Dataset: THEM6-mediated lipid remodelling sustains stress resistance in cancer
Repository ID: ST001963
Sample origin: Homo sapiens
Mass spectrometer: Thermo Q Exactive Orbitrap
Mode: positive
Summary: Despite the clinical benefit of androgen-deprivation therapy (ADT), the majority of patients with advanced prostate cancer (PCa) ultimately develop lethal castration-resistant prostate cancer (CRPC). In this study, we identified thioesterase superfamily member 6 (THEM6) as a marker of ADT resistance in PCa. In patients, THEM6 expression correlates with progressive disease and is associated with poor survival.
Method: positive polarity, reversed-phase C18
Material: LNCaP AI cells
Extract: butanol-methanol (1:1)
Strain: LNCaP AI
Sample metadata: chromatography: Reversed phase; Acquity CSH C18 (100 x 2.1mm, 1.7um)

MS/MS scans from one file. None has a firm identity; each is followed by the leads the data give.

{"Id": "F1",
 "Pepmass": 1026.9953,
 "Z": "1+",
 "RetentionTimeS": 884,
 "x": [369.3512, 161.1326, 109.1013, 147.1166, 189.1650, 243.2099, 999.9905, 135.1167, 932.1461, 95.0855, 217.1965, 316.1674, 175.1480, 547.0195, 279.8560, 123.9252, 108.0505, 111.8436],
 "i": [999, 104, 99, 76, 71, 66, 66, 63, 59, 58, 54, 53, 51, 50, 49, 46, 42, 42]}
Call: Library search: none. No confident formula. By mass alone: 161.1326 C12H17+, 147.1166 C11H15+, 135.1167 C10H15+, 109.1013 C8H13+, 95.0855 C7H11+.

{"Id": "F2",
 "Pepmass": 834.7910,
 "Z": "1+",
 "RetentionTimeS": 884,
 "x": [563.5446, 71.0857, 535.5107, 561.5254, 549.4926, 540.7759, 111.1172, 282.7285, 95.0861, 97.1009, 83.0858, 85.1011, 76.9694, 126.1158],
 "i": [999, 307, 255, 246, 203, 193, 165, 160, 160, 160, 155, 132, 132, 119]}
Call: Ion formula C53H104NO5+; adduct and structure open.

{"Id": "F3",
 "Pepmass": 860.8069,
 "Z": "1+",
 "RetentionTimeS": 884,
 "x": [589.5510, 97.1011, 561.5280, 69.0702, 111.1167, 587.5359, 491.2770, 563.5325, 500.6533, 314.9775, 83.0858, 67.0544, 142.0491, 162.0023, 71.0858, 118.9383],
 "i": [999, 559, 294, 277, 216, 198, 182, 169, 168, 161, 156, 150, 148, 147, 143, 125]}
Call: Ion formula C55H106NO5+; adduct and structure open. Another ion of the same compound would help confirm this.

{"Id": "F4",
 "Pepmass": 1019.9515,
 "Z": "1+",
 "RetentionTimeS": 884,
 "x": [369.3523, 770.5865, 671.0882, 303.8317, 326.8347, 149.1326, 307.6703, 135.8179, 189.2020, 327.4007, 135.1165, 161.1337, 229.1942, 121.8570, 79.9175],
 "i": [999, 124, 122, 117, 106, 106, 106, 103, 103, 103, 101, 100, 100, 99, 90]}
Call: [M+H]+ of C72H122O2; a weak lead is CC(C)CCCC(C)C1CCC2C3CC=C4CC(CCCCCCCCC=CCCCCCCCC(=O)OC5CCC6(C)C(=CCC7C6CCC6(C)C(C(C)CCCC(C)C)CCC76)C5)CCC4(C)C3CCC12C or something close to it. Estimated probability 0.59.
Peak formulas, by exact mass: 135.1165: C10H15+; 149.1326: C11H17+; 229.1942: C17H25+; 369.3523: C27H45+
Chance of each structure for C72H122O2 [M+H]+: 59% CC(C)CCCC(C)C1CCC2C3CC=C4CC(CCCCCCCCC=CCCCCCCCC(=O)OC5CCC6(C)C(=CCC7C6CCC6(C)C(C(C)CCCC(C)C)CCC76)C5)CCC4(C)C3CCC12C; 41% something else

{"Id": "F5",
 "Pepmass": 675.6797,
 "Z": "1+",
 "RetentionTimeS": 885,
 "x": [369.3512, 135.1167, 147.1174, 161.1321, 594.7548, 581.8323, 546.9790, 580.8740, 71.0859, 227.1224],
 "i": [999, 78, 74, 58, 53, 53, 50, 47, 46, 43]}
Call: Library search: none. Formula candidates: C49H87+ 0.68; C44H87N2O2+ 0.30. The first would be C49H86 as [M+H]+. If C49H87+: fragment formulas: 369.3512 C27H45+, 161.1321 C12H17+, 147.1174 C11H15+, 135.1167 C10H15+, 71.0859 C5H11+.

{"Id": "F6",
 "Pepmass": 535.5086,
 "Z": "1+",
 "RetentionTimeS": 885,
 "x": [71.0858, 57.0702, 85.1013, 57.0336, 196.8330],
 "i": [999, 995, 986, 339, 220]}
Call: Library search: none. Formula candidates: C35H67O3+ 0.89. If C35H67O3+: peaks explained: 85.1013 C6H13+, 71.0858 C5H11+, 57.0702 C4H9+, 57.0336 C3H5O+.

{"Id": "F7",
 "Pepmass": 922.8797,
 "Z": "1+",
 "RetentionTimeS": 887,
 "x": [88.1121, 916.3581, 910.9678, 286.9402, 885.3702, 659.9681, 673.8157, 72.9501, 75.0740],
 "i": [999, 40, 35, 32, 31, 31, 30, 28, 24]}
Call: Tentative composition C58H116NO6+. Likely class: Glycerolipids. Estimated probability 0.82.

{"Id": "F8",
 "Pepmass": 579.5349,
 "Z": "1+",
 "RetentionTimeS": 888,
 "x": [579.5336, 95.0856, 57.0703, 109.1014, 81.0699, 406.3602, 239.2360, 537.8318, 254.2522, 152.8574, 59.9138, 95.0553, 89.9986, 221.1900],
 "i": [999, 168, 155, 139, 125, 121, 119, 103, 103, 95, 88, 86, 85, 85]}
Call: Tentative composition C37H71O4+. Likely class: Glycerolipids. Estimated probability 0.75.
Peak formulas, by exact mass: 57.0703: C4H9+; 81.0699: C6H9+; 95.0856: C7H11+; 109.1014: C8H13+; 221.1900: C15H25O+; 239.2360: C16H31O+; 579.5336: C37H71O4+ precursor

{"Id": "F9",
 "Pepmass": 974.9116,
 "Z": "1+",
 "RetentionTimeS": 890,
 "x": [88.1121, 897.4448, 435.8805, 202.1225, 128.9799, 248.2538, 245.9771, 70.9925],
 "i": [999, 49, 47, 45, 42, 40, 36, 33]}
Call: Tentative composition C62H120NO6+. Likely class: Glycerolipids. Estimated probability 0.80.
Peak formulas, by exact mass: 202.1225: C13H16NO+

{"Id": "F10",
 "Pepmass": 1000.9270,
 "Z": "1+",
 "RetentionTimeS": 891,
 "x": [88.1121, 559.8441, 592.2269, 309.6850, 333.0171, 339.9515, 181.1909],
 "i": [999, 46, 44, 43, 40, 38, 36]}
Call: Tentative composition C64H122NO6+. Estimated probability 0.80.

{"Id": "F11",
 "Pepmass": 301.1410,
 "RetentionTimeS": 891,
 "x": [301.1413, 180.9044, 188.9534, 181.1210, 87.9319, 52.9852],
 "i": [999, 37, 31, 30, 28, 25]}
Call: Tentative composition C16H22NaO4+.

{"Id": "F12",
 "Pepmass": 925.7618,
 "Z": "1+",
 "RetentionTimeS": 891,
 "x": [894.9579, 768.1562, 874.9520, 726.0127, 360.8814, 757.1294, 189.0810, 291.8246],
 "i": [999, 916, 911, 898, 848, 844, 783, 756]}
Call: Ion formula C57H106KO6+; adduct and structure open. Another ion of the same compound would help confirm this. Much of the strong signal is not assigned to this ion.

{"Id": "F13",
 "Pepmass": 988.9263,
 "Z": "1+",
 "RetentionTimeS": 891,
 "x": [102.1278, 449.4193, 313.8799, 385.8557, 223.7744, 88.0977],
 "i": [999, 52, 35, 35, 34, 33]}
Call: Tentative composition C63H122NO6+. Likely class: Glycerolipids. Estimated probability 0.80.

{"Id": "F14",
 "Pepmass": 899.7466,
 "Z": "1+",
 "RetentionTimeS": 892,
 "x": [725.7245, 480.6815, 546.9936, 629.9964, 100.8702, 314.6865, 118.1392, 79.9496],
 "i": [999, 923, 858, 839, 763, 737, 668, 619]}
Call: Ion formula C55H104KO6+; adduct and structure open. Another ion of the same compound would help confirm this. Much of the strong signal is not assigned to this ion.

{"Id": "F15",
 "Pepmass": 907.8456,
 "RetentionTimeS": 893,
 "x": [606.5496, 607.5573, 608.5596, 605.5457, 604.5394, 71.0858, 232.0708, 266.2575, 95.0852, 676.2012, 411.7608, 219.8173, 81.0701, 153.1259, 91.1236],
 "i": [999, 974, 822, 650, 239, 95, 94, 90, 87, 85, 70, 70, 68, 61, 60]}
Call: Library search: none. No confident formula. By mass alone: 95.0852 C7H11+, 81.0701 C6H9+, 71.0858 C5H11+.

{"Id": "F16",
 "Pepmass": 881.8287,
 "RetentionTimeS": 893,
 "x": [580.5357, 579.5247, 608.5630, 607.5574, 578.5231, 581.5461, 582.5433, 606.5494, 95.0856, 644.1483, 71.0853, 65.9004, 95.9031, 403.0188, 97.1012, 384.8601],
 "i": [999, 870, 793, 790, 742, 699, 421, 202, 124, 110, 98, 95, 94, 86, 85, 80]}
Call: Ion formula C54H109N2O6+; adduct and structure open. Another ion of the same compound would help confirm this.

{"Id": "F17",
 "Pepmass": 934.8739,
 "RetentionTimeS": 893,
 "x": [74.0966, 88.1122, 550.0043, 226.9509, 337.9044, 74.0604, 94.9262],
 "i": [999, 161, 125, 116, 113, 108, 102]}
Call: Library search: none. No confident formula. By mass alone: 88.1122 C5H14N+, 74.0966 C4H12N+, 74.0604 C3H8NO+.

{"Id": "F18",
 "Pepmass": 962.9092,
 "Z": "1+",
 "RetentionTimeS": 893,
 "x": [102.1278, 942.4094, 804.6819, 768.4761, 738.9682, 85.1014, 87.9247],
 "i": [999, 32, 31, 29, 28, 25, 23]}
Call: Tentative composition C61H120NO6+. Estimated probability 0.59.

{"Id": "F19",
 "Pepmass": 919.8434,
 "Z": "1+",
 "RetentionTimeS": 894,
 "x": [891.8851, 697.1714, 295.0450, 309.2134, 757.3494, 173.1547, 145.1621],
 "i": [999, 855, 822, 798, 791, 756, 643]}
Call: Ion formula C57H111N2O6+; adduct and structure open. Another ion of the same compound would help confirm this. Much of the strong signal is not assigned to this ion.

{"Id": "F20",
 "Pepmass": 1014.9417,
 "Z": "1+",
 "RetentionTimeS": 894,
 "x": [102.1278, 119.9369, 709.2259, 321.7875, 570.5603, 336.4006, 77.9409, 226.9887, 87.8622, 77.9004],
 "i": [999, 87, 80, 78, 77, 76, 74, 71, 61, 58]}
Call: Tentative composition C65H124NO6+. Estimated probability 0.72.
Peak formulas, by exact mass: 570.5603: C39H72NO+

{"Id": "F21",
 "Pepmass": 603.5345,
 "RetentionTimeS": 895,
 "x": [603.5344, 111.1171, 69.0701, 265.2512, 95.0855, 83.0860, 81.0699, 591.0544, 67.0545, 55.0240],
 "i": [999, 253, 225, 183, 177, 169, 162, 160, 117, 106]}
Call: Tentative composition C39H71O4+. Estimated probability 0.67.
Peak formulas, by exact mass: 67.0545: C5H7+; 69.0701: C5H9+; 81.0699: C6H9+; 83.0860: C6H11+; 95.0855: C7H11+; 111.1171: C8H15+; 603.5344: C39H71O4+ precursor

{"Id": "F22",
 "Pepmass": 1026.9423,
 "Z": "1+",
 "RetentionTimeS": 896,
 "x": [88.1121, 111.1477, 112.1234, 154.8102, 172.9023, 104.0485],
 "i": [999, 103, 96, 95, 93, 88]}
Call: Tentative composition C66H124NO6+. Estimated probability 0.72.

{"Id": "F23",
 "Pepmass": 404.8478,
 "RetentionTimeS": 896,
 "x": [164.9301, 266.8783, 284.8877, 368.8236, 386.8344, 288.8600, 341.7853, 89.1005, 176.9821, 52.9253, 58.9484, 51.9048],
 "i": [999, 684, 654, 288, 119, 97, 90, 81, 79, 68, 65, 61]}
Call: Likely inorganic or metal-containing ion. Estimated probability 0.80.

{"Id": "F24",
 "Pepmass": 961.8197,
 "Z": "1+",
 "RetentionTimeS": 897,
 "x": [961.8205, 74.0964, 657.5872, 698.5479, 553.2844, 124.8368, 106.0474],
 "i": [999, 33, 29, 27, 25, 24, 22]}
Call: Ion formula C61H110NaO6+; adduct and structure open. Another ion of the same compound would help confirm this.

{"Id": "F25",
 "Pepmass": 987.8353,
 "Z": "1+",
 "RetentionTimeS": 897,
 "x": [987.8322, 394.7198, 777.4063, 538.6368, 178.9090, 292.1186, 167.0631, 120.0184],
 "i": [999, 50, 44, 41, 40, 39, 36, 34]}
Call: Ion formula C63H112NaO6+; adduct and structure open. Another ion of the same compound would help confirm this.
